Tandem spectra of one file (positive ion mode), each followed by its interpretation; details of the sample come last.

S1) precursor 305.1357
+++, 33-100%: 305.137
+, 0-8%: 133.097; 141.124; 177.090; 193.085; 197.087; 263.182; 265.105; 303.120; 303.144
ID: Best ion formula, uncertain: C15H22NaO5+. Observed at 182 s.

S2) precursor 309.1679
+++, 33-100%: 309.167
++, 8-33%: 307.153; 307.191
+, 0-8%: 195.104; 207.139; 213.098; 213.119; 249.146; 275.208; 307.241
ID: Precursor loses C2H4O2 to 249.146. Observed at 186 s.

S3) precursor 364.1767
+++, 33-100%: 332.147 [C18H22NO5+ (loss of CH4O)]
++, 8-33%: 143.103; 169.046; 196.133 [C11H18NO2+ (loss of C8H8O4)]; 217.069 [C9H13O6+ (loss of C10H13N)]; 249.112 [C14H17O4+ (loss of C5H9NO2)]; 286.143 [C17H20NO3+ (loss of C2H6O3)]; 333.154; 345.170; 364.181
ID: Best ion formula, uncertain: C19H26NO6+. A better scan would help confirm this. Observed at 186 s.

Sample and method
Sample origin: Homo sapiens
MS platform: maXis
Sample metadata: clinical group: healthy; material: skin
Title: DrugMetabolism
Keywords: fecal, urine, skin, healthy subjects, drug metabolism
